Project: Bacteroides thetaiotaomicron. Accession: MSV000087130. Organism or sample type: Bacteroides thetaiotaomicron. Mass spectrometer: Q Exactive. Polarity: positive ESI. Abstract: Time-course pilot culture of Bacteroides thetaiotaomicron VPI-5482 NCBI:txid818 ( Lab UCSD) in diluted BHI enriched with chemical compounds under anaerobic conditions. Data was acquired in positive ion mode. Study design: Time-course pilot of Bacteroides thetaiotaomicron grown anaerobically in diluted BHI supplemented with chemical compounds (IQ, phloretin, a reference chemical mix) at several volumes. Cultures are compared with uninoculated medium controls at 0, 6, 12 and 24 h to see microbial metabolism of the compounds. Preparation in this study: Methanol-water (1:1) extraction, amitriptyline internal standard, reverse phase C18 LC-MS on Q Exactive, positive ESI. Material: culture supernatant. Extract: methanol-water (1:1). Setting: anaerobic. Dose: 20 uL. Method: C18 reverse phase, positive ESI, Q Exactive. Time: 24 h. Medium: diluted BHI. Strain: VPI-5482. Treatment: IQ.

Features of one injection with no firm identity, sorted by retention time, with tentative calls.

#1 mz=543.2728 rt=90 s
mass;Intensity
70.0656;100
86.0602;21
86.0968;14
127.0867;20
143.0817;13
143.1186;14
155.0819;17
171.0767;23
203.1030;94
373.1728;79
Small ions: 171.0767 C7H11N2O3+, 155.0819 C7H11N2O2+, 143.1186 C7H15N2O+, 143.0817 C6H11N2O2+, 86.0968 C5H12N+, 86.0602 C4H8NO+, 70.0656 C4H8N+.

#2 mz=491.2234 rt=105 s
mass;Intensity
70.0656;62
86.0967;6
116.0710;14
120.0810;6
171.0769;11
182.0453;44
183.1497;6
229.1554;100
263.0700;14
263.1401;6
Best ion formula, uncertain: C22H31N6O7+. Another ion of the same compound would help confirm this.

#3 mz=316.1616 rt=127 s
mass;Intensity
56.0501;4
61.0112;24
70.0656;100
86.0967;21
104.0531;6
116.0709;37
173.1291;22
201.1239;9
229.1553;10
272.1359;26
Formula candidates: C11H26NO9+ (score 0.23, explains 50%); C12H22N5O5+ (score 0.12, explains 85%). Small ions: 173.1291 C8H17N2O2+, 116.0709 C5H10NO2+, 86.0967 C5H12N+, 70.0656 C4H8N+.

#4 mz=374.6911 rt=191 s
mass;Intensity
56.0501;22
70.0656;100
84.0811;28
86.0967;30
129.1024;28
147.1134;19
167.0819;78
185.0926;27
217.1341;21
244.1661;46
Small ions: 167.0819 C8H11N2O2+, 147.1134 C6H15N2O2+, 86.0967 C5H12N+, 84.0811 C5H10N+, 70.0656 C4H8N+, 56.0501 C3H6N+.

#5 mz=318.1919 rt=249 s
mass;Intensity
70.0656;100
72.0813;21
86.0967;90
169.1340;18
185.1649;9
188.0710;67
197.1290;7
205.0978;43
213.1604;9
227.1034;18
Best ion formula, uncertain: C15H28NO6+. This spectrum alone may not be enough to confirm it.

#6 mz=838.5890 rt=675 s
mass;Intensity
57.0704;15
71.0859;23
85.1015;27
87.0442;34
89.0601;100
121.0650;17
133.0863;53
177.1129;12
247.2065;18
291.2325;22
Main product ions: 133.0863 C6H13O3+, 89.0601 C4H9O2+, 87.0442 C4H7O2+, 85.1015 C6H13+. Best ion formula, uncertain: C43H84NO14+.

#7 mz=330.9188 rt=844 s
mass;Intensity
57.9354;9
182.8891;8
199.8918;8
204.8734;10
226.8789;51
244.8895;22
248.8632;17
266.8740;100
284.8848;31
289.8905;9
Likely inorganic or metal-containing ion.
